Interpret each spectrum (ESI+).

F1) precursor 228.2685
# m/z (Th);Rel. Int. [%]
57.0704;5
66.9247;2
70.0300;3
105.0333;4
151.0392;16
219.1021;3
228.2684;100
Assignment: The ion is C15H34N+. It comes off at 10.5 min.

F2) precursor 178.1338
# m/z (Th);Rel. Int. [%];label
88.0216;8;
119.0496;5;
136.0874;7;C7H10N3+ (C3H6 lost)
137.1073;21;C8H13N2+ (C2H3N lost)
161.1080;6;C10H13N2+ (NH3 lost)
162.1033;6;C9H12N3+ (CH4 lost)
178.1342;100;precursor
Assignment: Best ion formula, uncertain: C10H16N3+. It comes off at 5.3 min.

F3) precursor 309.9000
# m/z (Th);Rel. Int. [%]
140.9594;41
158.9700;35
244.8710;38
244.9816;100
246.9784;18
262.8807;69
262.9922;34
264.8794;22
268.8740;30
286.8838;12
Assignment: Likely inorganic or metal-containing ion. It comes off at 5.9 min.

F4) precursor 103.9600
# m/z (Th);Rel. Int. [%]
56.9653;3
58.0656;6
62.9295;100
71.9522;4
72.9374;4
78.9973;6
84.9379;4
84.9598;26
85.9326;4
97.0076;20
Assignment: Likely inorganic or metal-containing ion. It comes off at 6.8 min.

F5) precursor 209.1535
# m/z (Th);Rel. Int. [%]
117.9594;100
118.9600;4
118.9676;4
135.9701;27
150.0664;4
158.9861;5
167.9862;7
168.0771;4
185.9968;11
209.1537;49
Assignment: Best ion formula, uncertain: C13H21O2+. This scan alone may not settle the call. Much of the strong signal is not assigned to this ion. It comes off at 10.5 min.

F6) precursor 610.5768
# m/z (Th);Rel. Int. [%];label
95.0850;6;C7H11+
255.2311;20;C16H31O2+
280.1754;5;
283.2627;100;C18H35O2+
284.2669;11;
285.8976;6;
311.2949;11;C20H39O2+
317.3943;6;
332.9380;6;
610.5770;13;precursor
Assignment: Best ion formula, uncertain: C38H76NO4+. It comes off at 10.6 min.
Possible structures for C38H76NO4 [M]+ (probability): bis(2-hexadecanoyloxyethyl)-dimethylazanium, CCCCCCCCCCCCCCCC(=O)OCC[N+](C)(C)CCOC(=O)CCCCCCCCCCCCCCC (0.36) | none of these (0.64)

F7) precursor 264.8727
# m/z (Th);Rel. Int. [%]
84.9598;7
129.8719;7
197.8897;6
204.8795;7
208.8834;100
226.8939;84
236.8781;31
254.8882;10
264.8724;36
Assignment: Likely inorganic or metal-containing ion. It comes off at 7.7 min.

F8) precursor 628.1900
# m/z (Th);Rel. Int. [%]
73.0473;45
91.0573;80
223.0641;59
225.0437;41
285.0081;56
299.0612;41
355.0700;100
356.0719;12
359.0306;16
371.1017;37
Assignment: Likely siloxane background ion. It comes off at 2.8 min.

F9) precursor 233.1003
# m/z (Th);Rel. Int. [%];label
109.0761;6;C6H9N2+
147.0153;9;
147.8791;7;
148.0846;100;C6H11N3Na+ (C3H3NO2 lost)
174.0657;7;C9H8N3O+ (H6NNaO lost)
191.0926;15;C9H11N4O+ (H3NaO lost)
205.8968;7;
233.1011;47;precursor
Assignment: Best ion formula, uncertain: C9H14N4NaO2+. It comes off at 5.7 min.

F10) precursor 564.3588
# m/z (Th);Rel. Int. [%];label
70.0654;10;
84.0809;13;
86.0963;10;
89.0597;100;C4H9O2+ (piece *CCOCCO)
90.9054;6;
129.1020;9;
133.0858;54;C6H13O3+ (piece *CCOCCOCCO)
136.0614;6;
201.8110;6;
551.4019;6;
Assignment: Likely dodecaethylene glycol, OCCOCCOCCOCCOCCOCCOCCOCCOCCOCCOCCOCCO (C24H50O13, [M+NH4]+). Likely class: Organooxygen compounds. It comes off at 10.0 min.
Possible structures for C24H50O13 [M+NH4]+ (probability): dodecaethylene glycol, OCCOCCOCCOCCOCCOCCOCCOCCOCCOCCOCCOCCO (0.84) | none of these (0.16)

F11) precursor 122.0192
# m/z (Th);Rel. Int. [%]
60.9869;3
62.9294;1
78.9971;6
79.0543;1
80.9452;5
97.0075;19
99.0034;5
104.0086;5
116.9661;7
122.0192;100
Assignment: Mass differences fit H2O to 104.0086. It comes off at 9.1 min.

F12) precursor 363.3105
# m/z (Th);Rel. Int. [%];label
57.0704;25;C4H9+
71.0858;28;C5H11+
82.9863;6;
85.1009;10;C6H13+
89.0597;100;
133.0858;25;
187.0596;7;
207.0311;7;
Assignment: [M+H]+ of C20H42O5; probably 3,6,9,12-Tetraoxatetracosan-1-ol, CCCCCCCCCCCCOCCOCCOCCOCCO or a near isomer. Likely class: Organooxygen compounds. It comes off at 10.7 min.
Possible structures for C20H42O5 [M+H]+ (probability): 3,6,9,12-Tetraoxatetracosan-1-ol, CCCCCCCCCCCCOCCOCCOCCOCCO (0.75) | none of these (0.25)

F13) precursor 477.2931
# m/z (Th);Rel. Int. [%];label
57.0703;48;C4H9+
107.0170;7;
253.0424;100;
302.9654;9;
309.1040;43;C16H19FO3P+
365.1677;46;C20H27FO3P+
369.7203;8;
370.3456;10;
408.6595;7;
424.6942;7;
Assignment: Best ion formula, uncertain: C28H43FO3P+. It comes off at 3.1 min.
Possible structures for C28H42FO3P [M+H]+ (probability): CC(C)(C)c1ccc(OP(=O)(F)Oc2ccc(C(C)(C)C)cc2C(C)(C)C)c(C(C)(C)C)c1 (0.30) | none of these (0.70)

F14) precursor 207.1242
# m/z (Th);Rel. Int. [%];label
58.0656;36;C3H8N+
115.9641;100;
124.0870;32;C6H10N3+ (C4H5NO lost)
148.0871;52;C8H10N3+ (C2H5NO lost)
149.0713;49;C8H9N2O+ (C2H6N2 lost)
149.1075;36;C9H13N2+ (CH2N2O lost)
165.1133;68;C8H13N4+ (C2H2O lost)
166.0976;43;C8H12N3O+ (C2H3N lost)
190.0976;69;C10H12N3O+ (NH3 lost)
207.1236;89;precursor
Assignment: Best ion formula, uncertain: C10H15N4O+. It comes off at 5.7 min.

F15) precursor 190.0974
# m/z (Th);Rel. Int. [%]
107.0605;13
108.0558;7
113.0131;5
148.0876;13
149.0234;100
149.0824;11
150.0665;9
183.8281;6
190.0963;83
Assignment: Likely formula C10H11N3O ([M+H]+, ion C10H12N3O+). It comes off at 3.1 min.

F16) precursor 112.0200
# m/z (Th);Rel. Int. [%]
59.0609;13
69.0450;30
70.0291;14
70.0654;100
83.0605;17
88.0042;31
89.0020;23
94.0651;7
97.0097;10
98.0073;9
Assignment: Unknown. It comes off at 5.7 min.

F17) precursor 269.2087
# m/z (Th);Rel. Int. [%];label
69.0704;8;C5H9+
83.0853;9;C6H11+
95.0854;11;C7H11+
152.9628;8;
160.9655;14;
269.2088;100;precursor
Assignment: Best ion formula, uncertain: C14H30NaO3+. It comes off at 10.6 min.
Possible structures for C14H30O3 [M+Na]+ (probability): Hydroxycitronellal diethyl acetal, CCOC(CC(C)CCCC(C)(C)O)OCC (0.41) | none of these (0.59)

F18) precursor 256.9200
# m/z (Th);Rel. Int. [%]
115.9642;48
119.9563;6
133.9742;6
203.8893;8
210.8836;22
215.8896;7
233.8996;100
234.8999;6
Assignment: Likely inorganic or metal-containing ion. It comes off at 6.0 min.

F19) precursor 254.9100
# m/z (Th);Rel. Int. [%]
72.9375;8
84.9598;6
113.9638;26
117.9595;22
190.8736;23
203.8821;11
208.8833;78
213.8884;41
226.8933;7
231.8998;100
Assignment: Likely inorganic or metal-containing ion. It comes off at 6.1 min.

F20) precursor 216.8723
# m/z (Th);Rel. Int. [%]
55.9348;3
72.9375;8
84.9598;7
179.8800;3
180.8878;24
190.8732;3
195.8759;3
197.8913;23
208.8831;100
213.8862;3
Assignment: Likely inorganic or metal-containing ion. It comes off at 6.6 min.

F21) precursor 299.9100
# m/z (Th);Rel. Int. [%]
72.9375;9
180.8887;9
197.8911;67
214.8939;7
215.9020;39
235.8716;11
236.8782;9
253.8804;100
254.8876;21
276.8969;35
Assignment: Likely inorganic or metal-containing ion. It comes off at 6.9 min.

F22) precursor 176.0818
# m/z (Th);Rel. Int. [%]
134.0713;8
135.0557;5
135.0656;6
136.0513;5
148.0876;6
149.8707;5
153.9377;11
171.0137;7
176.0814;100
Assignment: Best ion formula, uncertain: C9H10N3O+. It comes off at 3.1 min.

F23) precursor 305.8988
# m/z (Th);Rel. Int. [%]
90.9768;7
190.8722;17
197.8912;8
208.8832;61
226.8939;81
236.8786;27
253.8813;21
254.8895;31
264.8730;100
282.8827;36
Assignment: Likely inorganic or metal-containing ion. It comes off at 6.8 min.

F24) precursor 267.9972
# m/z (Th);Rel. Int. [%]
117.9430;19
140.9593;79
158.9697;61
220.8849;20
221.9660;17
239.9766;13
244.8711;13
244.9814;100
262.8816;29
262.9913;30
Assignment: Likely inorganic or metal-containing ion. It comes off at 6.0 min.

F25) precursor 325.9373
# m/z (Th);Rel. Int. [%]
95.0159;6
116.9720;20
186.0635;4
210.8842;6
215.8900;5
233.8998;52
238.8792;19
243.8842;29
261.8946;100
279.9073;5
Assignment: Likely inorganic or metal-containing ion. It comes off at 10.3 min.

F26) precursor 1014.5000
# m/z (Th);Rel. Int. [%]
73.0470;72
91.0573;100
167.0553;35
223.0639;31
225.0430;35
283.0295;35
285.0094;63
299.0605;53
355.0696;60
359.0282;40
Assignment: Likely siloxane background ion. It comes off at 3.7 min.

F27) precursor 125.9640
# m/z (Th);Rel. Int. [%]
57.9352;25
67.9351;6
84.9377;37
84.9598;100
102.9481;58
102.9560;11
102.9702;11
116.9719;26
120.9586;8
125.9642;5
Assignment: Likely inorganic or metal-containing ion. It comes off at 10.2 min.

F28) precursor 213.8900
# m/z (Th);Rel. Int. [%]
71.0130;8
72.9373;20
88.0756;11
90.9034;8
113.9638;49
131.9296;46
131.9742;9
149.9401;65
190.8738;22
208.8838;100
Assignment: Likely inorganic or metal-containing ion. It comes off at 10.2 min.

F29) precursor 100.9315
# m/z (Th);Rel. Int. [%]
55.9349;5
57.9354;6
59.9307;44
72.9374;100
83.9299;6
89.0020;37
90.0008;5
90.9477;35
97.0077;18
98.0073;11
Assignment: Likely inorganic or metal-containing ion. It comes off at 6.8 min.

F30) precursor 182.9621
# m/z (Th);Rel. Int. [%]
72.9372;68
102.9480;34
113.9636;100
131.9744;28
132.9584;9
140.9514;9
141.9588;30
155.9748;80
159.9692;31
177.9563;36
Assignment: Likely inorganic or metal-containing ion. It comes off at 7.6 min.

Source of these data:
MS platform: Q Exactive
Sample metadata: run type: blank
Study: ABX 3D Mouse Plates 22-28
